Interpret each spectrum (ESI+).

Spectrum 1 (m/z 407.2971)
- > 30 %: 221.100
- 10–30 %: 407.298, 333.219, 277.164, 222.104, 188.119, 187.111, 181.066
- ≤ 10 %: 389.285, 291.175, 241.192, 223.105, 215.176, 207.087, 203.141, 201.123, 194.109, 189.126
No confident match or formula. Eluted at 588 s.

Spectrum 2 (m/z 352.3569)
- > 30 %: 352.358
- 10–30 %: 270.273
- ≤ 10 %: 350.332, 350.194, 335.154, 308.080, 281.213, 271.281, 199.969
Ion formula probably C23H46NO+. This scan alone may not settle the call. Eluted at 595 s.

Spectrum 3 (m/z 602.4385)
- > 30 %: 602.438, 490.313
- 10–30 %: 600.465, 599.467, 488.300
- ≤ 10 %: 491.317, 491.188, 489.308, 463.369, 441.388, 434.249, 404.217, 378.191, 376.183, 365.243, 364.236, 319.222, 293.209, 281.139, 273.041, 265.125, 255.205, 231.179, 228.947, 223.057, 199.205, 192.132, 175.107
Ion formula probably C34H61NNaO6+. Eluted at 588 s.

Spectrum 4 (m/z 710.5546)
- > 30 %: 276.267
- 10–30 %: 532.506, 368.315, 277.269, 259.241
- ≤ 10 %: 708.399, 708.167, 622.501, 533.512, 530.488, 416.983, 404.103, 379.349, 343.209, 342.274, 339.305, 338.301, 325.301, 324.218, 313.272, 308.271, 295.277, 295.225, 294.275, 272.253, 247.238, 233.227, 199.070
Likely the lipid HexCer 35:3;O2 (C41H75NO8, [M+H]+). Eluted at 582 s.
Peaks:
- 622.501 = C37H68NO6+ loss of C4H8O2
- 532.506 = C35H66NO2+
- 368.315 = C22H42NO3+
- 339.305 = C25H39+
- 324.218 = C18H30NO4+
- 313.272 = C19H37O3+
- 295.225 = C18H31O3+
- 276.267 = C19H34N+
- 259.241 = C19H31+
- 233.227 = C17H29+

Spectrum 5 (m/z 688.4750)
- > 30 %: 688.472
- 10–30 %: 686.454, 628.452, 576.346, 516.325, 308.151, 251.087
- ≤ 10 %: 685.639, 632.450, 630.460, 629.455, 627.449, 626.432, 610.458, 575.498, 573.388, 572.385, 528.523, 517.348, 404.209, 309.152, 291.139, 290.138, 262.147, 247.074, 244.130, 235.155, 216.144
Ion formula probably C38H67NNaO8+. This scan alone may not settle the call. Eluted at 584 s.

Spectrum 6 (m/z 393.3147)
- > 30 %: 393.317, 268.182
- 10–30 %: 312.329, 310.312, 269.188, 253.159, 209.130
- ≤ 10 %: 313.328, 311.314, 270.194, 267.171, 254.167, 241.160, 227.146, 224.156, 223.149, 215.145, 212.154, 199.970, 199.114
Likely formula C28H40O ([M+H]+, ion C28H41O+). This scan alone may not settle the call. Eluted at 595 s.
Peaks:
- 393.317 = precursor
- 268.182 = C19H24O+•
- 253.159 = C18H21O+
Possible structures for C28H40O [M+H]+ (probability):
- 0.22 Ergosta-4,6,8(14),22-tetraen-3-one, CC(C)C(C)C=CC(C)C1CCC2=C3C=CC4=CC(=O)CCC4(C)C3CCC21C
- 0.05 C=C(C=CC(C)C1CCC2C3=CC=C4CCCCC4(C)C3CCC21C)C(C)C=O
- 0.03 CC(C)C(C)C=CC(C)C1C=CC2C3=C(CCC21C)C1(C)CCC(=O)CC1=CC3 (in silico)
- 0.70 other

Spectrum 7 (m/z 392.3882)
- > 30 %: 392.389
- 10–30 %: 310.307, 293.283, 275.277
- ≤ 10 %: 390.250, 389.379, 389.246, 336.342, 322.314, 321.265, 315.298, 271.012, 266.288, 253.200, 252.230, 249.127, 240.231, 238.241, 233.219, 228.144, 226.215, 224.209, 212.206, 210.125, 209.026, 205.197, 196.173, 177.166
Ion formula probably C26H50NO+. Eluted at 584 s.

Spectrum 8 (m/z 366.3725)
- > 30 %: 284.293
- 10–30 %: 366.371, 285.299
Likely formula C24H47NO ([M+H]+, ion C24H48NO+). This scan alone may not settle the call. Eluted at 594 s.
Peaks:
- 366.371 = precursor
- 284.293 = C18H38NO+ loss of C6H10
Possible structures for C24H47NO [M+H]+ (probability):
- 0.23 N-cyclohexyloctadecanamide, CCCCCCCCCCCCCCCCCC(=O)NC1CCCCC1
- 0.77 other

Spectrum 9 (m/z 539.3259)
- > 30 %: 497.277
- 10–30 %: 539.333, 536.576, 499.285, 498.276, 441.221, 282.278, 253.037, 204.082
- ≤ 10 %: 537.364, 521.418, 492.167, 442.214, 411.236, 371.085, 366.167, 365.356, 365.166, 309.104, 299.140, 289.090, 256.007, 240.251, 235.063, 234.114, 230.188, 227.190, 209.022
Ion formula C31H49NaO4P+; adduct and structure open. This ion alone may not settle the call. Eluted at 590 s.

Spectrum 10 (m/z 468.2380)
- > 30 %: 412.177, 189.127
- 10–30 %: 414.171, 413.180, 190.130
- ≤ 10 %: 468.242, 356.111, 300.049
Ion formula probably C27H34NO6+. This scan alone may not settle the call. Eluted at 586 s.

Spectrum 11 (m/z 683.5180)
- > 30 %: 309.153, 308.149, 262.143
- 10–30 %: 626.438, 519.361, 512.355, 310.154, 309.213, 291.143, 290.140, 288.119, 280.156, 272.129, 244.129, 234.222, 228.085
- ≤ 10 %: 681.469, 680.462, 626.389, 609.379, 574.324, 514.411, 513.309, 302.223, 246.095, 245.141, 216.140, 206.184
Ion formula probably C38H71N2O8+. This ion alone may not settle the call. Eluted at 586 s.
Peaks:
- 514.411 = C29H56NO6+
- 308.149 = C16H22NO5+
- 291.143 = C13H23O7+
- 290.140 = C16H20NO4+
- 288.119 = C13H20O7+•
- 280.156 = C18H20N2O+•
- 272.129 = C16H18NO3+
- 262.143 = C15H20NO3+
- 234.222 = C16H28N+

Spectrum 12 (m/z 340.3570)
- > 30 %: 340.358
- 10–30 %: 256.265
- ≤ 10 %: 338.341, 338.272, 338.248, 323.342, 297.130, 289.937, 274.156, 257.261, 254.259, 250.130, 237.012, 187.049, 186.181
Ion formula C22H46NO+; adduct and structure open. This scan alone may not settle the call. Eluted at 587 s.

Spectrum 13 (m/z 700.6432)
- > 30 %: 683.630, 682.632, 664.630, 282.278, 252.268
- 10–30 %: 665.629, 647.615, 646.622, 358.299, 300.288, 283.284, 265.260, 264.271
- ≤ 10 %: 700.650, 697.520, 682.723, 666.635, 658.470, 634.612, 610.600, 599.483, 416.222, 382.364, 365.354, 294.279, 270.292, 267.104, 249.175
Ion formula C42H86NO6+; adduct and structure open. This scan alone may not settle the call. Eluted at 593 s.
Peaks:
- 700.650 = precursor
- 682.632 = C42H84NO5+ loss of H2O
- 634.612 = C41H80NO3+ loss of CH6O3
- 294.279 = C19H36NO+
- 282.278 = C18H36NO+
- 252.268 = C17H34N+

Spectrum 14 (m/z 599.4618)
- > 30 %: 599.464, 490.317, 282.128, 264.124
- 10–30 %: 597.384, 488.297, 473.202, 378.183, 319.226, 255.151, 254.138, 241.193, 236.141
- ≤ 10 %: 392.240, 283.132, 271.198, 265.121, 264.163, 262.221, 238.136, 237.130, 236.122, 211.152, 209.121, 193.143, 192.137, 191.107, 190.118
Ion formula probably C36H64NaO5+. This ion alone may not settle the call. Some main peaks are unassigned, so the spectrum may be mixed. Eluted at 590 s.

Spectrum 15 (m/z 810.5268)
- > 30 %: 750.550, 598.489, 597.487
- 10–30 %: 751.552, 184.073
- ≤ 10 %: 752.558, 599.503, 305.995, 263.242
A weak lead: PS 38:5, C44H76NO10P, [M+H]+. Eluted at 584 s.
Peaks:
- 599.503 = C39H67O4+
- 184.073 = C5H15NO4P+

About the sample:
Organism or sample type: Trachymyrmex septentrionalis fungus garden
Instrument: maXis
Sample metadata: method: C18 reversed phase, ESI, maXis Q-TOF; material: fungus garden; extract: dichloromethane/methanol
Dataset: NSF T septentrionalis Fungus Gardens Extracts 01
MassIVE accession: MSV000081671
